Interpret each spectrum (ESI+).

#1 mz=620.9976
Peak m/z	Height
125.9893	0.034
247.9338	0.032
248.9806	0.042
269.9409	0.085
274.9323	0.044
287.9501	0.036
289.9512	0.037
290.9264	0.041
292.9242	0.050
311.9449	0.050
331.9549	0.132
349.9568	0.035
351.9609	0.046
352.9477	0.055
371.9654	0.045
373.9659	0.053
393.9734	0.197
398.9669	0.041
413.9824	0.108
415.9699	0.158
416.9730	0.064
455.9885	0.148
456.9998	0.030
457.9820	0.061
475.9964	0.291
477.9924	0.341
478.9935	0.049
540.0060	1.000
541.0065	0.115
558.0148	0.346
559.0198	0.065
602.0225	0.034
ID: Likely inorganic or metal-containing ion. Confidence 0.80. RT 186 s.

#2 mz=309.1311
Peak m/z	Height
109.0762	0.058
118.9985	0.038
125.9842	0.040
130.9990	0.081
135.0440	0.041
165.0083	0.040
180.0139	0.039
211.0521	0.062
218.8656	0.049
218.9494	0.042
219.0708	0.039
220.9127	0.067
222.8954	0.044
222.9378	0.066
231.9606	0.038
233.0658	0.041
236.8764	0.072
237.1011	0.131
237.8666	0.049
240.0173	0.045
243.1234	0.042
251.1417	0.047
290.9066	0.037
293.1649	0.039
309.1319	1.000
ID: Tentative composition C14H22NaO6+. This ion alone may not settle the call. RT 307 s.

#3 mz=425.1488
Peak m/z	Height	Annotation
92.0455	0.039
93.0568	0.094
108.0449	0.298	C6H6NO+
118.0674	0.041
122.0625	0.041	C4H12NOS+
124.0388	0.157	C6H6NO2+
124.0855	0.477
147.0647	0.088	C6H11O4+
153.0409	0.172	C5H5N4O2+
156.0108	0.785	C6H6NO2S+
157.0133	0.087
186.0336	0.203
187.0289	0.043
191.0652	0.037
204.0441	1.000
212.1020	0.038
213.1127	0.044
215.1224	0.047	C10H19N2OS+
222.9709	0.039
238.1092	0.122
239.1176	0.105
240.1222	0.044
242.0002	0.041
250.0021	0.037
254.1011	0.061
279.0374	0.042	C10H7N4O6+
279.0978	0.076	C13H15N2O5+
284.7173	0.048
294.0056	0.041
301.0768	0.051
302.0658	0.425	C15H12NO6+
321.0982	0.078	C17H13N4O3+
330.9547	0.045
371.0753	0.057
372.0733	0.037
425.1497	0.961	C18H25N4O6S+ (precursor)
ID: Tentative composition C18H25N4O6S+. Confidence 0.72. RT 155 s.
Possible structures for C18H24N4O6S [M+H]+ (probability): Cc1cc(C)nc(NS(=O)(=O)c2ccc(NC3OC(C)C(O)C(O)C3O)cc2)n1 (in silico) 0.15; something else 0.85

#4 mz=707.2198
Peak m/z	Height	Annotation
162.0760	0.057
255.9351	0.064
285.9516	0.070
344.0222	0.057
350.0680	0.068
365.1092	1.000	C14H21O11+
366.1063	0.131
382.9564	0.055
405.4716	0.058
426.4483	0.093
430.4800	0.052
434.0781	0.069
451.8376	0.065
462.8987	0.066
467.4875	0.067
495.5132	0.078
522.4024	0.068
523.0908	0.059
528.4028	0.059
587.9800	0.056
644.0102	0.132
ID: Tentative composition C24H44NaO22+. This scan alone may not settle the call. Confidence 0.85. RT 48 s.

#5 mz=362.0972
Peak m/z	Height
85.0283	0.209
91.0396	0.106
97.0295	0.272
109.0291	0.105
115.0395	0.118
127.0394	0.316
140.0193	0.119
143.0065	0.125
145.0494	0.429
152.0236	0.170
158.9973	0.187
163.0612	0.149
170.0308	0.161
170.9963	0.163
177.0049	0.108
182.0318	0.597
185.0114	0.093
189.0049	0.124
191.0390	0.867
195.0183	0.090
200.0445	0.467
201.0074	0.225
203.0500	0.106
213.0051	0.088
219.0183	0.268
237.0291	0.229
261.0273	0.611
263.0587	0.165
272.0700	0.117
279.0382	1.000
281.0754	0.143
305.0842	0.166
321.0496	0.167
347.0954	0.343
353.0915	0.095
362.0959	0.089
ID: Neutral losses: C6H10O5 to 200.0445. Fragments with one fitting formula: 127.0394 C6H7O3+, 115.0395 C5H7O3+, 109.0291 C6H5O2+, 91.0396 C3H7O3+, 85.0283 C4H5O2+. No formula scored well. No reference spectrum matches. RT 21 s.

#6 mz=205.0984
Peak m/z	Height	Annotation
91.0608	0.067
96.0921	0.055
98.9904	0.088
103.0532	0.197
112.9946	0.099
115.0522	0.304
116.0568	0.081
117.0551	0.186
118.0656	1.000	C8H8N+
118.1178	0.066
119.0698	0.168
130.0669	0.379
132.0800	0.397	C9H10N+
132.9020	0.057
133.0641	0.058	C9H9O+
133.0837	0.155
140.0457	0.064
142.0646	0.257	C10H8N+
143.0733	0.691	C10H9N+•
144.0805	0.619	C10H10N+
145.0866	0.082
146.0588	0.600
147.1219	0.071
159.0922	0.167	C10H11N2+
170.0549	0.136
188.0699	0.156	C11H10NO2+
ID: Likely formula C11H12N2O2 ([M+H]+, ion C11H13N2O2+). This scan alone may not settle the call. Confidence 0.77. RT 53 s.
Possible structures for C11H12N2O2 [M+H]+ (probability): Tryptophan, NC(Cc1c[nH]c2ccccc12)C(=O)O 0.30; something else 0.70

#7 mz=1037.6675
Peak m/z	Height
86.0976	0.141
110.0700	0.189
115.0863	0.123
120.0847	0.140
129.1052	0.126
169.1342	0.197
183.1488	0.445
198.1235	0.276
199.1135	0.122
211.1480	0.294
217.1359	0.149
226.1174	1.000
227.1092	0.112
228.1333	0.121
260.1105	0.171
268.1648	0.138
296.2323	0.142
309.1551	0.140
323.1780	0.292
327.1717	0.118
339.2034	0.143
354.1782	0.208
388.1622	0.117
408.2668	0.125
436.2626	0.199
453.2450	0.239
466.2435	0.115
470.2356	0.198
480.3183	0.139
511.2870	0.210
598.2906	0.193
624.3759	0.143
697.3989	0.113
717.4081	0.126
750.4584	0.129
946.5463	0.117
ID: Fragments with one fitting formula: 169.1342 C9H17N2O+, 115.0863 C5H11N2O+. No formula scored well. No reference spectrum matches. RT 307 s.

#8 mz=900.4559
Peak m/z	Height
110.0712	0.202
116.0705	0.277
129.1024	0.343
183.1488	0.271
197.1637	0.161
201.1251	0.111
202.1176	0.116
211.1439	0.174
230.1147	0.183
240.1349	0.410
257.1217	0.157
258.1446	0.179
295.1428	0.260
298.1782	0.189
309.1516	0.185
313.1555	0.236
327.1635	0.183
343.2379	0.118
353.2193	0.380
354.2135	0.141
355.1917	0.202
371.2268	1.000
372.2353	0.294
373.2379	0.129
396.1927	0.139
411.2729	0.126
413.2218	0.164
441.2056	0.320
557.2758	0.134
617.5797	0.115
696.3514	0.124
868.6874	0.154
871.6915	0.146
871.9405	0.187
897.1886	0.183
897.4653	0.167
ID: Fragments with one fitting formula: 129.1024 C6H13N2O+, 116.0705 C5H10NO2+, 110.0712 C5H8N3+. Often a marker: 110.0712 (histidine immonium); isomers are possible. No formula scored well. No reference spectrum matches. RT 202 s.

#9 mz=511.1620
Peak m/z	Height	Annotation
116.9886	0.070
138.0538	0.075
145.0205	0.060
171.0000	0.071
177.0048	0.060
186.0797	0.090
195.0205	0.060
204.0191	0.077
232.9672	0.064
257.0613	0.083
260.0026	0.058
261.0307	0.158
269.0129	0.064
277.0089	0.081
279.0355	0.540	C9H11O10+
279.0839	0.056
280.0408	0.070
282.0102	0.072
299.9415	0.059
321.0494	0.102
321.0846	0.058
321.1225	0.053
331.9708	0.057
332.1060	0.055
344.9886	0.060
347.0998	0.075
353.0864	0.057	C16H17O9+
365.1066	0.868
366.1123	0.144
435.0631	0.102
511.1624	1.000	C18H32NaO15+ (precursor)
ID: Likely formula C18H32O15 ([M+Na]+, ion C18H32NaO15+). Likely class: Organooxygen compounds. Confidence 0.80. RT 40 s.

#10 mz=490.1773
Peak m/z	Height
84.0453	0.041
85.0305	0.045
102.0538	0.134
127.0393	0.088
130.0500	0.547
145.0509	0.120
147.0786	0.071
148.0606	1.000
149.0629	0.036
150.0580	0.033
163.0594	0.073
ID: Likely magnesium adduct ion: MgC17H30N4O11+. Confidence 0.56. RT 20 s.

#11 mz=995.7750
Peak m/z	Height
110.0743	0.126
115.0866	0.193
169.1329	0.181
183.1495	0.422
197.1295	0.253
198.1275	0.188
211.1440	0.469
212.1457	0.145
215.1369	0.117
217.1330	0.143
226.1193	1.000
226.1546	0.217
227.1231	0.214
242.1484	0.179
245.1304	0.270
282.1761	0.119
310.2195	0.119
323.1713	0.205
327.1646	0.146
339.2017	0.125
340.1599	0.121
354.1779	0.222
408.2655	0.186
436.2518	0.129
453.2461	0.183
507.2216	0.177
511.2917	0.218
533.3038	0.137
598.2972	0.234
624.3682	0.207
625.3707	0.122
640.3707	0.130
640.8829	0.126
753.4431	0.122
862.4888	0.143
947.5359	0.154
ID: Fragments with one fitting formula: 115.0866 C5H11N2O+. No formula scored well. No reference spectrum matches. RT 307 s.

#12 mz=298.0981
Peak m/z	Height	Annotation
107.0499	0.045	C7H7O+
131.0271	0.048	C4H7N2OS+
136.0629	1.000	C7H8N2O+•
137.0105	0.099
137.0658	0.165
146.9792	0.050
149.0104	0.101
150.9664	0.050
188.0233	0.049
220.7889	0.058
221.0298	0.045
235.9434	0.047
261.0174	0.048
273.0421	0.045
ID: Tentatively 5'-methylthioadenosine, CSCC1OC(n2cnc3c(N)ncnc32)C(O)C1O or a related isomer (C11H15N5O3S, [M+H]+). Confidence 0.60. RT 60 s.
Possible structures for C11H15N5O3S [M+H]+ (probability): 5'-methylthioadenosine, CSCC1OC(n2cnc3c(N)ncnc32)C(O)C1O 0.22; CCSC1OC(n2cnc3c(N)ncnc32)C(O)C1O (in silico) 0.03; something else 0.75

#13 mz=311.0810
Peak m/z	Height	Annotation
92.0505	0.100
108.0450	0.439	C6H6NO+
127.0511	0.054	C5H7N2O2+
141.0533	0.065
154.0620	0.156
155.0686	0.068
156.0117	0.258	C6H6NO2S+ (piece *S(=O)(=O)c1ccc(N)cc1)
156.0768	1.000	C6H10N3O2+ (piece *Nc1cc(OC)nc(OC)n1)
157.0801	0.067
173.0587	0.142	C9H7N3O+•
218.0231	0.098	C6H8N3O4S+ (piece *S(=O)(=O)Nc1cc(OC)nc(OC)n1)
230.0793	0.079
245.1034	0.157	C12H13N4O2+
311.0812	0.145	C12H15N4O4S+ (precursor)
ID: [M+H]+ of C12H14N4O4S, probably Sulfadimethoxine, COc1cc(NS(=O)(=O)c2ccc(N)cc2)nc(OC)n1. Likely class: Benzene and substituted derivatives. Confidence 0.79. RT 231 s.
Possible structures for C12H14N4O4S [M+H]+ (probability): Sulfadimethoxine, COc1cc(NS(=O)(=O)c2ccc(N)cc2)nc(OC)n1 0.79; sulphamoprine, COc1cc(OC)nc(NS(=O)(=O)c2ccc(N)cc2)n1 0.09; Sulfadoxine, COc1ncnc(NS(=O)(=O)c2ccc(N)cc2)c1OC 0.05; something else 0.07

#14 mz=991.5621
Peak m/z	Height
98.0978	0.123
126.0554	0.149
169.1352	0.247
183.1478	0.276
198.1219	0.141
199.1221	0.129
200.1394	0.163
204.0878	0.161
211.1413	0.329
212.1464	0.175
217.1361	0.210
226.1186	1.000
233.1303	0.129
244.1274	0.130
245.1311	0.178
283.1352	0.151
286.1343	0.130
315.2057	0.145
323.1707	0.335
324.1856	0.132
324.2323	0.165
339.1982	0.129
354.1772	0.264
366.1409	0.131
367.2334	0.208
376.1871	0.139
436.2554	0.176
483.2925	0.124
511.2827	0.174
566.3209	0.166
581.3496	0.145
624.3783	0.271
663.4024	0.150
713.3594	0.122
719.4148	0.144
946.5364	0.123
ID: Fragments with one fitting formula: 126.0554 C6H8NO2+. No formula scored well. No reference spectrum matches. RT 299 s.

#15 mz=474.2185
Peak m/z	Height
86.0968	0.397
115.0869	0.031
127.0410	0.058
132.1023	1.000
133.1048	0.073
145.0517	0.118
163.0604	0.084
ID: Fragments with one fitting formula: 132.1023 C6H14NO2+, 86.0968 C5H12N+. Often a marker: 86.0968 (leucine or isoleucine immonium); isomers are possible. No formula scored well. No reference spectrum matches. RT 23 s.

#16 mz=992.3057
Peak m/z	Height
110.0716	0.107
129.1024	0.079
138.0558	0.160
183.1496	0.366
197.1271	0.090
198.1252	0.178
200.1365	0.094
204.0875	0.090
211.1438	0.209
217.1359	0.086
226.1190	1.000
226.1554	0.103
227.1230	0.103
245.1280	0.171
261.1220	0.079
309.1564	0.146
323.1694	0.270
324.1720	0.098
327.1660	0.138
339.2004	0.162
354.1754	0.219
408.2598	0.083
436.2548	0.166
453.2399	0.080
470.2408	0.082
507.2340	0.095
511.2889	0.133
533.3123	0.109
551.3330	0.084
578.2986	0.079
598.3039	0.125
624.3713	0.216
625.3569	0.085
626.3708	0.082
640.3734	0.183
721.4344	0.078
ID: Fragments with one fitting formula: 129.1024 C6H13N2O+. No formula scored well. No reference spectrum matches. RT 302 s.

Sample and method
Source: Homo sapiens
MS platform: maXis
Material: breast milk
Extract: methanol-water (4:1)
Method: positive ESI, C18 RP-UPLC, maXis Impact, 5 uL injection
Clinical group: healthy
Tags: breast milk, GNPS, SEED CMI
Accession: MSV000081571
